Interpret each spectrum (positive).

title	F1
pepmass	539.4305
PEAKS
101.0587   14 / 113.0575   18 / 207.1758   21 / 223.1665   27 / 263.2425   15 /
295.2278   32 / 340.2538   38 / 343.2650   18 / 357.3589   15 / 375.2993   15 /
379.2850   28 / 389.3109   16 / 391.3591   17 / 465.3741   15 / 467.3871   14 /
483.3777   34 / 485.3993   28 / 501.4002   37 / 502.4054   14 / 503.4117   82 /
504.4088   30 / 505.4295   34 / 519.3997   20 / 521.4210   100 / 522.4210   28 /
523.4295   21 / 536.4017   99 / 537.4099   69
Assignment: Ion formula probably C32H59O6+. This scan alone may not settle the call. Retention 317 s.

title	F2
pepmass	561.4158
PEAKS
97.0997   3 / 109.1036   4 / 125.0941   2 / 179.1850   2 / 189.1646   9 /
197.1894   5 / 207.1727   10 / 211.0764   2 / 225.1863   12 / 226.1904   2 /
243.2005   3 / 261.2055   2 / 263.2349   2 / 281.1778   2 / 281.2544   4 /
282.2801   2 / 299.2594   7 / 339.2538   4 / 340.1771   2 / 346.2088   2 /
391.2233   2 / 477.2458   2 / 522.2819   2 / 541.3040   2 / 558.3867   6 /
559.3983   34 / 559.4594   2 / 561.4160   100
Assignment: Ion formula probably C34H57O6+. Retention 317 s.

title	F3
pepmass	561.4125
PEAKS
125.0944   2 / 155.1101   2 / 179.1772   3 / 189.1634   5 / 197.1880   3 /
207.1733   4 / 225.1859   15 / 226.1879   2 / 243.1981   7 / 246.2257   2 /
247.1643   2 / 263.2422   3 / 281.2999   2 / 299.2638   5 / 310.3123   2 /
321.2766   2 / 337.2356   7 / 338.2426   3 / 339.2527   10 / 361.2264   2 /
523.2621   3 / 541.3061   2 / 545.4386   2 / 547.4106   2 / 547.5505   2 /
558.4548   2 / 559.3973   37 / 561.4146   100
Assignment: Ion formula probably C32H58NaO6+. This scan alone may not settle the call. Retention 317 s.

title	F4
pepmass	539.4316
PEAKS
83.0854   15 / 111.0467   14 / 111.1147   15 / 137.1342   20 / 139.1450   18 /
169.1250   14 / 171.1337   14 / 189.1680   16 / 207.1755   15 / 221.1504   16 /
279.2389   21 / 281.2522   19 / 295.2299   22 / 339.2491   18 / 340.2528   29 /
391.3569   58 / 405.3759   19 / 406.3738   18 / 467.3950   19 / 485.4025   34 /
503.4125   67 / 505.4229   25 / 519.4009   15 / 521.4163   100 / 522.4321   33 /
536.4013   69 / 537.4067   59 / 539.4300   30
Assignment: Ion formula probably C32H59O6+. Much of the strong signal is not assigned to this ion. Retention 318 s.

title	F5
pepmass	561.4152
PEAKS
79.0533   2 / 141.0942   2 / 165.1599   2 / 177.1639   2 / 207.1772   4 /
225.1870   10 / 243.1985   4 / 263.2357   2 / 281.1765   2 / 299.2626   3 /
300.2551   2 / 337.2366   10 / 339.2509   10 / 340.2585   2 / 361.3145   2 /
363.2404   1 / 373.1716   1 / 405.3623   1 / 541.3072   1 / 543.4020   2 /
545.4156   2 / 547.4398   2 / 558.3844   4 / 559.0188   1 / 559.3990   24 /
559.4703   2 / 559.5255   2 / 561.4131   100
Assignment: Ion formula probably C32H58NaO6+. This scan alone may not settle the call. Retention 318 s.

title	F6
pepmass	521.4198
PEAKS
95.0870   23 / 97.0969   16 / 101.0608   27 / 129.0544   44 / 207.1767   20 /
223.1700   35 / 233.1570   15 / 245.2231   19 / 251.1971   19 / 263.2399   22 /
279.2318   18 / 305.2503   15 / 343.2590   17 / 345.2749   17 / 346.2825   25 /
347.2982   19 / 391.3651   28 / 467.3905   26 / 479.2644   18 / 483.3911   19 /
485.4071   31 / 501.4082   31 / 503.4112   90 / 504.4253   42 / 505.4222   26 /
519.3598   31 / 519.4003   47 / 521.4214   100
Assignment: Ion formula probably C32H57O5+. This scan alone may not settle the call. Retention 319 s.

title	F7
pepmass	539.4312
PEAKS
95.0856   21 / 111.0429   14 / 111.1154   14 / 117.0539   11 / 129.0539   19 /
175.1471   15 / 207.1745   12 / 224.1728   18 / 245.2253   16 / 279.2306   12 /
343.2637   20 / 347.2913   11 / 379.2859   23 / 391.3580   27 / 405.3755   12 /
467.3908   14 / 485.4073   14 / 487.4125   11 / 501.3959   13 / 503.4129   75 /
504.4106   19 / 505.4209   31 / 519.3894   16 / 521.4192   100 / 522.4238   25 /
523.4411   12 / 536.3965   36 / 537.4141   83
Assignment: Ion formula probably C32H59O6+. This scan alone may not settle the call. Retention 319 s.

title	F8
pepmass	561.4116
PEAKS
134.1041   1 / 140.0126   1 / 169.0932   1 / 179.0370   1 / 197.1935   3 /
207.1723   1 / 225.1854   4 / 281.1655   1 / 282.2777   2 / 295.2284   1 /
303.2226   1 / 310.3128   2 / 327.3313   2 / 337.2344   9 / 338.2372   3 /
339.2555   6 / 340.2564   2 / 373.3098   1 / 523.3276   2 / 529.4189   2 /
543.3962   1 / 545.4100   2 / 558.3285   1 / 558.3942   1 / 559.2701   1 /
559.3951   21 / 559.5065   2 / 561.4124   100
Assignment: Ion formula probably C32H58NaO6+. This scan alone may not settle the call. Retention 319 s.

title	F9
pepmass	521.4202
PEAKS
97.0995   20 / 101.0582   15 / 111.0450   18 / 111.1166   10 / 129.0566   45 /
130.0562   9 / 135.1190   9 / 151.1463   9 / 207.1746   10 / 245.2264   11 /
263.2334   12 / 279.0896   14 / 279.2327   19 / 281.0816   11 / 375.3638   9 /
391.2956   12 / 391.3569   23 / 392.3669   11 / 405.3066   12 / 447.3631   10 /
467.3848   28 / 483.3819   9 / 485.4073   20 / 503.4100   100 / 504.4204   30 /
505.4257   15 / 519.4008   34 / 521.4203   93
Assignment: Ion formula probably C32H57O5+. This scan alone may not settle the call. Retention 320 s.

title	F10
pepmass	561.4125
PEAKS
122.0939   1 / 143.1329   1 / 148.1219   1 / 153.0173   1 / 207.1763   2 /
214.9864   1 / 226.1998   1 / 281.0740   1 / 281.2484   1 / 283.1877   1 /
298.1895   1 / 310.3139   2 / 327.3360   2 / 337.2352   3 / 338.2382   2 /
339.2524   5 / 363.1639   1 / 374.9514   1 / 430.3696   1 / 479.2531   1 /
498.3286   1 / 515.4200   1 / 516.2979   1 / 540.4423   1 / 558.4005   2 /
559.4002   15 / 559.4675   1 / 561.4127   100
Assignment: Ion formula probably C32H58NaO6+. This scan alone may not settle the call. Retention 320 s.

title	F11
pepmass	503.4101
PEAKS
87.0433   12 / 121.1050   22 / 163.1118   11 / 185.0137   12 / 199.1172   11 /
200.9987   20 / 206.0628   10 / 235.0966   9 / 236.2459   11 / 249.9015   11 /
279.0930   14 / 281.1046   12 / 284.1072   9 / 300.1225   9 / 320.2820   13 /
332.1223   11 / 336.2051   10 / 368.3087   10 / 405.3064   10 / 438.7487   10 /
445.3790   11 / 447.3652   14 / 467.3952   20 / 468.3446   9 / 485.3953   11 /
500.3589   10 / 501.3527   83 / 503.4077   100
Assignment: Ion formula probably C32H55O4+. Retention 321 s.

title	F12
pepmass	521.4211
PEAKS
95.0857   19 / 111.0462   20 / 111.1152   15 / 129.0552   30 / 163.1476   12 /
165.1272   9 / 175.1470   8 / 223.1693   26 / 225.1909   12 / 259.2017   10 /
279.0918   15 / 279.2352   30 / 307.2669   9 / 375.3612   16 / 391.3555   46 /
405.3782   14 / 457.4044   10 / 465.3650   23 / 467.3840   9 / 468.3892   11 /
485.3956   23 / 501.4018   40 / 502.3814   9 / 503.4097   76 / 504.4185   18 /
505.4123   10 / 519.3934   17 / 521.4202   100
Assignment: Ion formula probably C32H57O5+. Retention 321 s.

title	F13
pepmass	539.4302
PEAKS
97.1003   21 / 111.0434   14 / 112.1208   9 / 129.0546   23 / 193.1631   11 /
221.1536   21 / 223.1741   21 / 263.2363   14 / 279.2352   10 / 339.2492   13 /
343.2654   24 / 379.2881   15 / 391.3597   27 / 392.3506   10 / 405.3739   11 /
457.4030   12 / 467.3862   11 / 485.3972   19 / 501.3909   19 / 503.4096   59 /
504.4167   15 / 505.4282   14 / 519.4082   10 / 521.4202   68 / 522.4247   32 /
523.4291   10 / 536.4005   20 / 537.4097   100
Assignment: Ion formula probably C32H59O6+. Retention 321 s.

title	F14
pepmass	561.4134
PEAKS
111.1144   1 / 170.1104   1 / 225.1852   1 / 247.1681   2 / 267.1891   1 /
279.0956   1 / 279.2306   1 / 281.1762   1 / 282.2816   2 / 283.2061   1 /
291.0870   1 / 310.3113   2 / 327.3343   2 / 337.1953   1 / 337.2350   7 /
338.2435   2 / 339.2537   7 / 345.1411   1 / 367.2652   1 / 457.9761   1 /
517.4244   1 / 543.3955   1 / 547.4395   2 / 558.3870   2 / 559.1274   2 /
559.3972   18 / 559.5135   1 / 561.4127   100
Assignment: Ion formula probably C32H58NaO6+. This scan alone may not settle the call. Retention 321 s.

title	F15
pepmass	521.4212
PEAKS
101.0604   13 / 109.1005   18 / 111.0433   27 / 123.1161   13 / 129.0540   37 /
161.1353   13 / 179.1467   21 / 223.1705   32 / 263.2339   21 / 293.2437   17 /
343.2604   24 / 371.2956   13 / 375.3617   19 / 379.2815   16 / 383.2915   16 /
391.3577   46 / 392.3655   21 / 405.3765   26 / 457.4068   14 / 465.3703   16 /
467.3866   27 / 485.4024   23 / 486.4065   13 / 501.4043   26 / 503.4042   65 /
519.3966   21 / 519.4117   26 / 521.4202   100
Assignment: Ion formula probably C32H57O5+. This scan alone may not settle the call. Retention 322 s.

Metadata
Source: Homo sapiens
MS platform: maXis
Preparation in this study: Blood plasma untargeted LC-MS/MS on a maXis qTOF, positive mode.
Method: LC-MS/MS positive mode maXis
Material: blood plasma
Clinical group: after antibiotics
Time: 300 min after dosing
Treatment: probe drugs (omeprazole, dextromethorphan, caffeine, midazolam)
Dataset: INN - Drug Metabolism Blood
